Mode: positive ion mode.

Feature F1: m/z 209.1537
71.0495 643 C4H7O+ loss of C9H14O
105.0700 646 C8H9+ loss of C5H12O2
109.0649 725 C7H9O+ loss of C6H12O
119.0856 994 C9H11+ loss of C4H10O2
123.0805 613
133.1013 761
145.1013 775 C11H13+ loss of C2H8O2
149.0599 603
163.1119 648 C11H15O+ loss of C2H6O
191.1068 999
Call: Likely formula C13H20O2 ([M+H]+, ion C13H21O2+). (p = 0.75). Eluted at 2.9 min.
Chance of each structure for C13H20O2 [M+H]+: 0.04 CC(=O)C=CC12OC1(C)CCCC2(C)C; 0.04 CC(=O)C=CC1C(C)=CC(O)CC1(C)C; 0.04 CC(=O)C=CC1C(C)=CCC(O)C1(C)C; 0.88 none of these

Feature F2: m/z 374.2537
99.0441 999 C5H7O2+
107.0857 510 C8H11+
109.0649 579 C7H9O+
125.0963 624
127.0754 824 C7H11O2+
167.1068 585 C10H15O2+
177.0910 702 C11H13O2+ loss of C8H23NO4
209.1176 458
293.1744 824 C17H25O4+ loss of C2H11NO2
311.1847 565 C17H27O5+ loss of C2H9NO
Call: The ion is C19H36NO6+. Class: Fatty Acyls. A better scan would help confirm this. (p = 0.95). Eluted at 2.9 min.

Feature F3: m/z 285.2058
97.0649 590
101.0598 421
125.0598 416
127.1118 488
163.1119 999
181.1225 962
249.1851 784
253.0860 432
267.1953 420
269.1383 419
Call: Losses from the precursor: H2O to 267.1953, 2 H2O to 249.1851. By mass alone: 127.1118 C8H15O+, 125.0598 C7H9O2+, 101.0598 C5H9O2+, 97.0649 C6H9O+. Eluted at 2.9 min.

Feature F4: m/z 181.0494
56.9653 56
65.0390 74 C5H5+ loss of C4H4O4
85.0286 65 C4H5O2+ loss of C5H4O2
95.0492 51 C6H7O+ loss of C3H2O3
97.0649 42 C6H9O+ loss of C3O3
110.0363 44 C6H6O2+•
121.1013 101
125.0599 45 C7H9O2+ loss of C2O2
171.0653 223
181.0497 999 C9H9O4+ (precursor)
Call: Tentatively Syringic acid, COc1cc(C(=O)O)cc(OC)c1O (C9H10O5, [M+H-H2O]+). (p = 0.56). Eluted at 2.9 min.
Chance of each structure for C9H10O5 [M+H-H2O]+: 0.56 Syringic acid, COc1cc(C(=O)O)cc(OC)c1O; 0.05 3-Hydroxy-4,5-dimethoxybenzoic acid, COc1cc(C(=O)O)cc(O)c1OC; 0.39 none of these

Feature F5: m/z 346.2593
99.0441 999 C5H7O2+
107.0855 567 C8H11+
125.0961 521
127.0754 902 C7H11O2+
143.1067 639 C8H15O2+
153.0911 726 C9H13O2+ loss of C9H23NO3
175.1481 595 C13H19+ loss of C5H17NO5
193.1588 732
275.2006 811 C18H27O2+ loss of H9NO3
293.2110 770 C18H29O3+ loss of 2 H2O + NH3
Call: Likely formula C18H32O5 ([M+NH4]+, ion C18H36NO5+). (p = 0.88). Eluted at 2.9 min.

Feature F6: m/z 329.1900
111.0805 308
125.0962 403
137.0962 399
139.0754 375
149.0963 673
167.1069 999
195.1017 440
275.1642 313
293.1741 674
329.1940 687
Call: By mass alone: 149.0963 C10H13O+, 137.0962 C9H13O+, 111.0805 C7H11O+. Eluted at 2.9 min.

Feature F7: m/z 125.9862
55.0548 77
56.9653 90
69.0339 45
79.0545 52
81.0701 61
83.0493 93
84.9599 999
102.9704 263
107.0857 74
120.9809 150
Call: Not annotated. Eluted at 2.8 min.

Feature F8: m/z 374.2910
99.0442 994 C5H7O2+
107.0857 617 C8H11+
125.0961 689
127.0754 936 C7H11O2+
143.1068 602 C8H15O2+
153.0912 704 C9H13O2+
193.1589 666 C13H21O+ loss of C7H19NO4
275.2003 917 C18H27O2+ loss of C2H13NO3
293.1745 717
293.2108 999 C18H29O3+ loss of C2H11NO2
Call: Best ion formula, uncertain: C20H40NO5+. This spectrum alone may not be enough to confirm it. (p = 0.53). Eluted at 2.9 min.

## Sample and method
Source: Homo sapiens
Acquired on: Q Exactive
Study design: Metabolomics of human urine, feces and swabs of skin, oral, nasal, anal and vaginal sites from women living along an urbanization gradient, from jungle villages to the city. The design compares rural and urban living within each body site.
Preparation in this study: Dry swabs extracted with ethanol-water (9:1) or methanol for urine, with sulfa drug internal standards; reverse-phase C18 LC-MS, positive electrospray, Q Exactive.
Clinical group: healthy
Material: arm skin
Extract: ethanol-water (9:1)
Method: C18 positive ESI, Q Exactive
Dataset: Amerindians UrbanizationGradient
